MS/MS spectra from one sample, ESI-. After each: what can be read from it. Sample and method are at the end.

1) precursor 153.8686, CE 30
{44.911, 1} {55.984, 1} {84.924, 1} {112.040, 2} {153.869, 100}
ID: Reads as inorganic or metal-containing ion. Estimated probability 0.65. Observed at 4.8 min.

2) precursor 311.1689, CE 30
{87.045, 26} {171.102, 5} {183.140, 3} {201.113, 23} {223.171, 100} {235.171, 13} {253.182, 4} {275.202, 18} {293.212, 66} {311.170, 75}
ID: Low-mass fragments fit 171.102 C9H15O3-, 87.045 C4H7O2-. The spectrum may be mixed. Observed at 5.1 min.

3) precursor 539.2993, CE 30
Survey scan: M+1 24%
{73.029, 17}[C3H5O2-] {87.045, 3} {152.996, 5}[C3H6O5P-] {208.824, 2} {227.203, 2} {241.218, 19}[C15H29O2-] {255.233, 100}[C16H31O2-] {338.763, 3} {339.762, 2} {539.302, 2}[precursor]
ID: Ion C25H48O10P-, likely [M-H]- of C25H49O10P; structure open. Class: Glycerophospholipids. Estimated probability 0.93. Observed at 5.1 min.

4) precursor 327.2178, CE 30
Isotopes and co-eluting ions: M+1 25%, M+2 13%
{129.092, 46}[C7H13O2-] {141.092, 35}[C8H13O2-] {155.108, 39}[C9H15O2-] {169.124, 100}[C10H17O2-] {185.118, 40}[C10H17O3-] {197.118, 76}[C11H17O3-] {215.129, 45}[C11H19O4-] {227.129, 79}[C12H19O4-] {291.198, 56}[C18H27O3- (2 H2O lost)] {309.207, 87}[C18H29O4- (H2O lost)]
ID: Tentatively the lipid FA 18:2;O3 (C18H32O5, [M-H]-). Estimated probability 0.57. Observed at 5.1 min.

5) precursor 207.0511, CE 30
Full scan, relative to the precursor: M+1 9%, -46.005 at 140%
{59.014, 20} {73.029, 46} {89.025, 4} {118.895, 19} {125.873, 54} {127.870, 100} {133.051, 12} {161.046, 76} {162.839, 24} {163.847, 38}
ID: The ion is C7H11O7-. Much of the strong signal is not assigned to this ion. Observed at 5.1 min.

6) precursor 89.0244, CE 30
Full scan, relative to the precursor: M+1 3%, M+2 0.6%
{44.672, 3} {44.998, 100}[CHO2- (C2H4O lost)] {51.852, 3} {61.118, 3} {65.679, 3} {65.717, 3} {72.579, 2} {78.274, 3} {85.949, 3}
ID: The ion is C3H5O3-. This scan alone may not settle the call. Estimated probability 0.98. Observed at 5.2 min.

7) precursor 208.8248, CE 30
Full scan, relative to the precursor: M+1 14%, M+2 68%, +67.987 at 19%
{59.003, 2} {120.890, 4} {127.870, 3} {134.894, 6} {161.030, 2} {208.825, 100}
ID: Reads as inorganic or metal-containing ion. Estimated probability 0.65. Observed at 5.3 min.

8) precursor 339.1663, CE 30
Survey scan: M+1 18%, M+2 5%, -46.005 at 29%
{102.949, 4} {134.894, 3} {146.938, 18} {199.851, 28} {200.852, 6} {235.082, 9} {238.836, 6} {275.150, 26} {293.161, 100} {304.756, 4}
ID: Formula candidates: C14H27O9-, score 0.84. Under C14H27O9-: peaks explained: 293.161 C13H25O7-, 275.150 C13H23O6-, 235.082 C9H15O7-. Mass differences fit CH2O2 to 293.161, CH2O2 + H2O to 275.150. Observed at 5.4 min.

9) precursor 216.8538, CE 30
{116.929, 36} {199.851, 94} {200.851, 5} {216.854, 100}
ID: Reads as inorganic or metal-containing ion. Estimated probability 0.80. Observed at 5.4 min.

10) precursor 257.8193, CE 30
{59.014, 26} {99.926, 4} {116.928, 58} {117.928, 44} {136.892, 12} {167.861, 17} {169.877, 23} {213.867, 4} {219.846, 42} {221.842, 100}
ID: Reads as inorganic or metal-containing ion. Estimated probability 0.80. The spectrum may be mixed. Observed at 5.5 min.

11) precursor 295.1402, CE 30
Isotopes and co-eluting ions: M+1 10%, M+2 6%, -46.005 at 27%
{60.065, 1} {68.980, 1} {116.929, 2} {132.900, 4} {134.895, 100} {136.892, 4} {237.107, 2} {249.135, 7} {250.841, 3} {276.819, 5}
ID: Reads as inorganic or metal-containing ion. Estimated probability 0.80. Observed at 5.5 min.

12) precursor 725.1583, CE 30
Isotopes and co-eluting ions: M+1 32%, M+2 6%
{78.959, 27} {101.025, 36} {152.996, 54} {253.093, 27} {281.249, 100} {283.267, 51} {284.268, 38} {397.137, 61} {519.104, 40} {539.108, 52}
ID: Low-mass fragments fit 101.025 C4H5O3-. Observed at 5.7 min.

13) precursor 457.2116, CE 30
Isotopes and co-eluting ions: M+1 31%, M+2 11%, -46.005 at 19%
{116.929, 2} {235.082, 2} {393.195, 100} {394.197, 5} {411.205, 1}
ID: Formula candidates: C19H37O10S-, score 0.36. Mass differences fit CH2O2 + H2O to 393.195. Observed at 5.9 min.

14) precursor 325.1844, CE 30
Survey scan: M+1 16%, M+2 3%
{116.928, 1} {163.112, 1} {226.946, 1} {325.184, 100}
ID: Tentative composition C18H29O3S-. Observed at 6.0 min.

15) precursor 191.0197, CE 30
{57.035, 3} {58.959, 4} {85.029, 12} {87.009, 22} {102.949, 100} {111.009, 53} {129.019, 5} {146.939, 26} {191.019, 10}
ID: The ion is C6H7O7-. Much of the strong signal is not assigned to this ion. The spectrum may be mixed. Observed at 6.0 min.

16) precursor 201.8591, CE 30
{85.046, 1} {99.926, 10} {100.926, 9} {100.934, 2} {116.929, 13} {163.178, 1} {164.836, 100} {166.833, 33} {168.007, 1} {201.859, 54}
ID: Reads as inorganic or metal-containing ion. Estimated probability 0.65. The spectrum may be mixed. Observed at 6.2 min.

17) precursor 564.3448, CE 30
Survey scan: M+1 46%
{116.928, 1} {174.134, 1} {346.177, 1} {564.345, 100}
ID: Tentative composition C33H46N3O5-. Observed at 6.6 min.

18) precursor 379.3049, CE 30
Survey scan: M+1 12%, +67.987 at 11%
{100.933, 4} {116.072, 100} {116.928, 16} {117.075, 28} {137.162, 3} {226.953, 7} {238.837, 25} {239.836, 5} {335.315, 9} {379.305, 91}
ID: Tentative composition C23H40NO3-. The selected precursor is its M+1 isotope peak. Estimated probability 0.80. Observed at 6.7 min.

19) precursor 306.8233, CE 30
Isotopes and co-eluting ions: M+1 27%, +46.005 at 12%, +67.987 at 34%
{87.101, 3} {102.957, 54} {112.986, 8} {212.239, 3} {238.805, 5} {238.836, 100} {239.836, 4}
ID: Reads as inorganic or metal-containing ion. Estimated probability 0.65. Observed at 7.2 min.

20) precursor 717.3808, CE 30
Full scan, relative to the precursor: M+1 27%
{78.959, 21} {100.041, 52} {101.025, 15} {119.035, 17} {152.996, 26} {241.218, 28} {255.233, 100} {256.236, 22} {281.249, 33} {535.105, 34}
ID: Low-mass fragments fit 119.035 C4H7O4-, 101.025 C4H5O3-, 100.041 C4H6NO2-. Observed at 7.4 min.

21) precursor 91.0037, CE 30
{43.840, 4} {44.998, 100}[CHO2- (CH2O2 lost)] {50.856, 5} {61.163, 5}
ID: The ion is C2H3O4-. This scan alone may not settle the call. Estimated probability 0.94. Observed at 7.4 min.

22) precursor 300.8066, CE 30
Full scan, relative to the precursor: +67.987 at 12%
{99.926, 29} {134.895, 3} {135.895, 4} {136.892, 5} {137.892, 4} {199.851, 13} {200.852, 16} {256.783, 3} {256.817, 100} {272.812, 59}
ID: Reads as inorganic or metal-containing ion. Estimated probability 0.80. Observed at 7.4 min.

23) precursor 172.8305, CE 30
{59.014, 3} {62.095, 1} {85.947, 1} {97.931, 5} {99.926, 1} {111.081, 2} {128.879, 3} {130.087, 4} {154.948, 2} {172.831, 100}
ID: Unassigned. Observed at 7.4 min.

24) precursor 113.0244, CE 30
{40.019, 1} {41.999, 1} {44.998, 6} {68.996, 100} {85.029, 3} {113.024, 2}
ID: Ion C5H5O3-, likely [M-H]- of C5H6O3; structure open. Much of the strong signal is not assigned to this ion. The spectrum may be mixed. Observed at 7.5 min.

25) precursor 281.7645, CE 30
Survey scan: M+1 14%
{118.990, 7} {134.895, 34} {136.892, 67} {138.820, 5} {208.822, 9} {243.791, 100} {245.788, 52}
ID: Reads as inorganic or metal-containing ion. Estimated probability 0.80. Observed at 7.5 min.

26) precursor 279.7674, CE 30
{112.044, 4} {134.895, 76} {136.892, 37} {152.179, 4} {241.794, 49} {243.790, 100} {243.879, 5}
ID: Reads as inorganic or metal-containing ion. Estimated probability 0.80. Observed at 7.6 min.

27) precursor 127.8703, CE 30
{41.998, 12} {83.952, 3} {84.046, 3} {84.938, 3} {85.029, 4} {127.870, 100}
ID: Unknown. The spectrum may be mixed. Observed at 7.6 min.

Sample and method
Source: Lacticaseibacillus casei
Instrument: Thermo Orbitrap Exploris 120
Method: negative ion mode, reversed phase
Treatment: hydrogen peroxide oxidative stress
Dose: 1.5 mM
Genotype: evolved strain
Material: bacterial cells
Time: 2 hours
Medium: MRS
Dataset: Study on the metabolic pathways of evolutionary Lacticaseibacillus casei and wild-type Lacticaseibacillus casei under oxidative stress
